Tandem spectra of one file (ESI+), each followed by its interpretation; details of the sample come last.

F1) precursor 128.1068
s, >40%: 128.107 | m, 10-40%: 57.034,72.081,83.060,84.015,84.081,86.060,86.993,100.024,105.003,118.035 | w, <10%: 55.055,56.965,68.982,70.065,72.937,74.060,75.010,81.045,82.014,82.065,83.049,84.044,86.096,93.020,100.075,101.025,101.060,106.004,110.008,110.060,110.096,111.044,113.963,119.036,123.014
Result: Composition C7H14NO+; not identified further. A better scan would help confirm this. Observed at 19 s.

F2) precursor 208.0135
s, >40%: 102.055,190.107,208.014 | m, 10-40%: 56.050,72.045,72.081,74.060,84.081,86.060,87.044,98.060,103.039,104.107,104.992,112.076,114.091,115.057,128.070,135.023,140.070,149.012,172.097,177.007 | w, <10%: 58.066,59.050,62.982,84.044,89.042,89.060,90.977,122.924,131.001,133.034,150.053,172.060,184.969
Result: Likely inorganic or metal-containing ion. A better scan would help confirm this. Estimated probability 0.78. Observed at 19 s.

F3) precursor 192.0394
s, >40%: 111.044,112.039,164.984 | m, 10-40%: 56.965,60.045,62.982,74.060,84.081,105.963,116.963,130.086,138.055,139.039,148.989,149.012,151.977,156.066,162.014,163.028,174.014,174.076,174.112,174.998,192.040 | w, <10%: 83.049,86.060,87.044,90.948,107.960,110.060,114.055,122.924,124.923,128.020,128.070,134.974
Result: Fragments with one fitting formula: 114.055 C5H8NO2+, 112.039 C5H6NO2+, 87.044 C4H7O2+, 60.045 C2H6NO+. Formula: undetermined. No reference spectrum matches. Observed at 19 s.

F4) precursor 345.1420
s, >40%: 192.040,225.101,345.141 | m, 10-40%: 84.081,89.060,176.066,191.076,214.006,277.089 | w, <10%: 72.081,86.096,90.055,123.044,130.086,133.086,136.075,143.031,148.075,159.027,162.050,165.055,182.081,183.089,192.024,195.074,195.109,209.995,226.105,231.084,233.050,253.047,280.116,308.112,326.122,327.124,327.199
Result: Fragments with one fitting formula: 130.086 C6H12NO2+, 89.060 C4H9O2+, 86.096 C5H12N+, 84.081 C5H10N+, 72.081 C4H10N+. Formula: undetermined. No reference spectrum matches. Observed at 20 s.

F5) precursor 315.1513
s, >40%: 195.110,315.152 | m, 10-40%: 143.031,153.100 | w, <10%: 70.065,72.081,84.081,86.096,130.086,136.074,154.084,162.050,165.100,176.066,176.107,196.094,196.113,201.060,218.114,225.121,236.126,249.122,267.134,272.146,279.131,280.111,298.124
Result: Best ion formula, uncertain: C12H24N2NaO6+. Estimated probability 0.79. Observed at 21 s.
Peak assignments: 315.152 C12H24N2NaO6+ (precursor); 196.094 C8H15NNaO3+; 195.110 C8H16N2NaO2+; 153.100 C6H14N2NaO+; 143.031 C4H8NaO4+; 84.081 C5H10N+

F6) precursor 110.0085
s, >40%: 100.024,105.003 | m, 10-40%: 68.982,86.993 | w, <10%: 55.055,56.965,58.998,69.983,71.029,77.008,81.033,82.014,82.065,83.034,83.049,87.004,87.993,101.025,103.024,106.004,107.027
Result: Reads as magnesium adduct ion (MgC3H4NO2+). Estimated probability 0.96. Observed at 22 s.

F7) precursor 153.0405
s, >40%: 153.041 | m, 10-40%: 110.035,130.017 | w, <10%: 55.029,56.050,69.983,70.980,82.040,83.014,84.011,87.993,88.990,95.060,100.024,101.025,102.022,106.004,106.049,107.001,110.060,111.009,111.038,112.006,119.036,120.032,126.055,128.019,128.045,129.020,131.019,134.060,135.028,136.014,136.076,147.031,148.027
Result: Ion C5H5N4O2+, likely [M+H]+ of C5H4N4O2; structure open. Observed at 22 s.

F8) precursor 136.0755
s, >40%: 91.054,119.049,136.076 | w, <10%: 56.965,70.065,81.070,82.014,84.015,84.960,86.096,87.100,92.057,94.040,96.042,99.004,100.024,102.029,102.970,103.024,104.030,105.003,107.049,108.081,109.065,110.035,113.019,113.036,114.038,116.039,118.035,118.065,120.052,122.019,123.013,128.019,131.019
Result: Composition C8H10NO+; not identified further. A better scan would help confirm this. Estimated probability 0.98. Observed at 23 s.
Peak assignments: 136.076 C8H10NO+ (precursor); 119.049 C8H7O+ (loss of NH3); 118.065 C8H8N+ (loss of H2O); 91.054 C7H7+ (loss of CH3NO)

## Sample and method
Sample origin: Homo sapiens
MS platform: Q Exactive
Study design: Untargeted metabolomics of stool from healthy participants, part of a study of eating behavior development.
Extract: ethanol-water (9:1)
Material: stool
Method: C18 RP-UHPLC, Q Exactive, positive mode
Clinical group: healthy
Title: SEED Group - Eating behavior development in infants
